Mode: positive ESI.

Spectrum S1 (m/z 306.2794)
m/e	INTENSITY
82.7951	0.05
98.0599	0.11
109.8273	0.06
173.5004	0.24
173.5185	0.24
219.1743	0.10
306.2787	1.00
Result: Composition C20H36NO+; not identified further. This scan alone may not settle the call. Observed at 12.7 min.

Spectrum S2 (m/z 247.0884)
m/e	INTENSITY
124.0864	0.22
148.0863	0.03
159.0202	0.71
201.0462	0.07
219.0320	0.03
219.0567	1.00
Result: Tentatively ethyl diphenylphosphinate, CCOP(=O)(c1ccccc1)c1ccccc1 (C14H15O2P, [M+H]+). Class: Benzene and substituted derivatives. Observed at 12.8 min.
Peaks: 219.0567 = C12H12O2P+ (C2H4 lost)
Possible structures for C14H15O2P [M+H]+ (probability): ethyl diphenylphosphinate, CCOP(=O)(c1ccccc1)c1ccccc1: 0.54; none of these: 0.46

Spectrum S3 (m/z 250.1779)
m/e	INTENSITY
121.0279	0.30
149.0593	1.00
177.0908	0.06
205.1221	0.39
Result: Composition C13H25NNaO2+; not identified further. Another ion of the same compound would help confirm this. Some main peaks are unassigned, so the spectrum may be mixed. Observed at 12.9 min.

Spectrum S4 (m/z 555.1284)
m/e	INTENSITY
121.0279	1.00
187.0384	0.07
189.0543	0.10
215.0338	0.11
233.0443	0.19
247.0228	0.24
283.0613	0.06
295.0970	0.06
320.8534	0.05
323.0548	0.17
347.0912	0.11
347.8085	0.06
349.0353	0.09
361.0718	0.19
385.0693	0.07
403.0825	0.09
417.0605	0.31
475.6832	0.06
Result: Ion C31H23O10+, likely [M+H]+ of C31H22O10; structure open. This scan alone may not settle the call. Observed at 12.9 min.
Peaks: 385.0693 = C23H13O6+ (C8H10O4 lost); 323.0548 = C18H11O6+; 247.0228 = C12H7O6+; 233.0443 = C12H9O5+; 215.0338 = C12H7O4+; 189.0543 = C11H9O3+; 187.0384 = C11H7O3+; 121.0279 = C7H5O2+
Possible structures for C31H22O10 [M+H]+ (probability): COc1ccc(-c2cc(=O)c3c(O)cc(O)cc3o2)cc1-c1c(O)cc2c(c1O)C(=O)CC(c1ccc(O)cc1)O2: 0.26; COc1ccc(-c2cc(=O)c3c(O)cc(O)cc3o2)cc1-c1c(O)cc(O)c2c1OC(c1ccc(O)cc1)CC2=O: 0.04; none of these: 0.70

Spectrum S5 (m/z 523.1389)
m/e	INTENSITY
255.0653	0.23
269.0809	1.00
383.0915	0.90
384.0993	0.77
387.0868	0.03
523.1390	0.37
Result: Tentative composition C31H23O8+. Observed at 13.1 min.

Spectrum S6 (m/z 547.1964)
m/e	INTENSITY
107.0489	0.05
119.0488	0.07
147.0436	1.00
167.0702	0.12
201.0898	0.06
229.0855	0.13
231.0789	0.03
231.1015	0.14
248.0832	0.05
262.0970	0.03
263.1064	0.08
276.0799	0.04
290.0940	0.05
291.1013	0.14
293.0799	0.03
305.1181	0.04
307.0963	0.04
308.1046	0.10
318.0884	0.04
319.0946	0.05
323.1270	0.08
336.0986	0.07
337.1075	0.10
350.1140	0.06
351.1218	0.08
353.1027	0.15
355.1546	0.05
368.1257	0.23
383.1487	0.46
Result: Ion C31H31O9+, likely [M+H]+ of C31H30O9; structure open. Observed at 13.2 min.
Peaks: 351.1218 = C21H19O5+ (C10H12O4 lost); 323.1270 = C20H19O4+; 319.0946 = C20H15O4+; 291.1013 = C19H15O3+; 263.1064 = C18H15O2+; 231.1015 = C14H15O3+; 229.0855 = C14H13O3+; 201.0898 = C13H13O2+; 167.0702 = C9H11O3+; 147.0436 = C9H7O2+; 119.0488 = C8H7O+; 107.0489 = C7H7O+

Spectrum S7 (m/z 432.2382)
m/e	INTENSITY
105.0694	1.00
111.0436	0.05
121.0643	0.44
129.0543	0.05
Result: Tentative composition C24H34NO6+. Observed at 13.6 min.
Peaks: 129.0543 = C6H9O3+; 121.0643 = C8H9O+; 111.0436 = C6H7O2+; 105.0694 = C8H9+

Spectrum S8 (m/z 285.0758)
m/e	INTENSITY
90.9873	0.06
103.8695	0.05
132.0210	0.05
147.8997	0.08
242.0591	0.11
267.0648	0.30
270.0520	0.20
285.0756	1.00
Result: Ion C16H13O5+, likely [M+H]+ of C16H12O5; structure open. This scan alone may not settle the call. Observed at 13.6 min.
Peaks: 285.0756 = C16H13O5+ (precursor); 270.0520 = C15H10O5+•; 267.0648 = C16H11O4+ (H2O lost)
Possible structures for C16H13O5 [M]+ (probability): 2-(3-hydroxy-4-methoxyphenyl)chromenylium-5,7-diol, COc1ccc(-c2ccc3c(O)cc(O)cc3[o+]2)cc1O: 0.12; none of these: 0.88

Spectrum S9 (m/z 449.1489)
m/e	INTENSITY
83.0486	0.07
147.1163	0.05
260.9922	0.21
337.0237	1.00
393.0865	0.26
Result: Ion C19H31O8P2+, likely [M+H]+ of C19H30O8P2; structure open. Observed at 13.6 min.

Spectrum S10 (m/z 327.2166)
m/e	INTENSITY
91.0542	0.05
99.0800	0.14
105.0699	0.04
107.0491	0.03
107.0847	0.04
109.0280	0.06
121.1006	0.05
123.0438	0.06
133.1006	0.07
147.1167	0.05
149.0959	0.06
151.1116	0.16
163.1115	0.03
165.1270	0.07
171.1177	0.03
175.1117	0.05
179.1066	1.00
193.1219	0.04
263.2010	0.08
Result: Ion C18H31O5+, likely [M+H]+ of C18H30O5; structure open. Observed at 13.7 min.
Peaks: 179.1066 = C11H15O2+ (C7H16O3 lost); 175.1117 = C12H15O+ (C6H16O4 lost); 165.1270 = C11H17O+ (C7H14O4 lost); 151.1116 = C10H15O+ (C8H16O4 lost); 149.0959 = C10H13O+ (C8H18O4 lost); 147.1167 = C11H15+ (C7H16O5 lost); 133.1006 = C10H13+ (C8H18O5 lost); 123.0438 = C7H7O2+; 121.1006 = C9H13+; 109.0280 = C6H5O2+; 99.0800 = C6H11O+; 91.0542 = C7H7+

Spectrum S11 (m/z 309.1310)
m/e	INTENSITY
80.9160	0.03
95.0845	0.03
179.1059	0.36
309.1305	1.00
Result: Tentatively C=C(C)C(=O)OCCOCCOCCOC(=O)C(=C)C (C14H22O6, [M+Na]+). Another ion of the same compound would help confirm this. Observed at 13.8 min.
Peaks: 309.1305 = C14H22NaO6+ (precursor); 179.1059 = C11H15O2+ (C3H7NaO4 lost); 95.0845 = C7H11+

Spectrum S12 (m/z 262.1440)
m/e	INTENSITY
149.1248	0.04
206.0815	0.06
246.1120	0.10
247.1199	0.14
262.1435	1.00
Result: Ion C15H20NO3+, likely [M+H]+ of C15H19NO3; structure open. Observed at 13.8 min.
Peaks: 262.1435 = C15H20NO3+ (precursor); 247.1199 = C14H17NO3+•; 246.1120 = C14H16NO3+ (CH4 lost)

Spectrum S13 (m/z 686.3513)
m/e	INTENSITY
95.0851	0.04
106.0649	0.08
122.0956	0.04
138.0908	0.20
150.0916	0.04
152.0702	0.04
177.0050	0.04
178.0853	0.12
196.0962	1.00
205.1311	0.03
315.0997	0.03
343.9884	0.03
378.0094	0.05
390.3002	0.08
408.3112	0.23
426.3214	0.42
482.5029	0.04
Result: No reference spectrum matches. Formula: undetermined. Small ions: 138.0908 C8H12NO+, 106.0649 C7H8N+. Observed at 13.9 min.

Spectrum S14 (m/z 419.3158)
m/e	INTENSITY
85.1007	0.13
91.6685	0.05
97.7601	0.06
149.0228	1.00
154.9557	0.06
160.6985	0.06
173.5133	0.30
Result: Ion C26H43O4+, likely [M+H]+ of C26H42O4; structure open. Observed at 14.0 min.
Peaks: 149.0228 = C8H5O3+; 85.1007 = C6H13+
Possible structures for C26H42O4 [M+H]+ (probability): Diisononyl phthalate, CC(C)CCCCCCOC(=O)c1ccccc1C(=O)OCCCCCCC(C)C: 0.30; none of these: 0.70

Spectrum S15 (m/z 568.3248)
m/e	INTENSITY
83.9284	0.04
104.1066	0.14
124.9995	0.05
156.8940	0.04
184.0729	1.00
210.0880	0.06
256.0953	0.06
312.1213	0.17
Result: Tentatively the lipid PC 18:1;O2 (C26H50NO10P, [M+H]+). Observed at 14.0 min.
Peaks: 312.1213 = C18H18NO4+; 256.0953 = C15H14NO3+; 210.0880 = C7H17NO4P+; 184.0729 = C5H15NO4P+; 124.9995 = C2H6O4P+; 104.1066 = C5H14NO+

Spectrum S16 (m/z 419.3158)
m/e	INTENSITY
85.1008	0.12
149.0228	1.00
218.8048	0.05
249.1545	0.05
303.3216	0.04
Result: Ion C26H43O4+, likely [M+H]+ of C26H42O4; structure open. Class: Benzene and substituted derivatives. Observed at 14.2 min.
Peaks: 149.0228 = C8H5O3+; 85.1008 = C6H13+
Possible structures for C26H42O4 [M+H]+ (probability): Diisononyl phthalate, CC(C)CCCCCCOC(=O)c1ccccc1C(=O)OCCCCCCC(C)C: 0.30; Dinonyl phthalate, CCCCCCCCCOC(=O)c1ccccc1C(=O)OCCCCCCCCC: 0.07; Octyl decyl phthalate, CCCCCCCCCCOC(=O)c1ccccc1C(=O)OCCCCCCCC: 0.06; none of these: 0.57

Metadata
Organism or sample type: Sorghum bicolor
Mass spectrometer: Orbitrap Fusion
Study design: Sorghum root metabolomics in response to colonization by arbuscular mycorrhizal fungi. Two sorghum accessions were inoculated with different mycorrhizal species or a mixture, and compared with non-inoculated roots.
Strain: accession PI56
Method: HSS T3 reversed-phase LC, positive ESI, Orbitrap Fusion
Material: root
Dataset: Sorghum Root Metabolomics
Keywords: Sorghum, root, plant
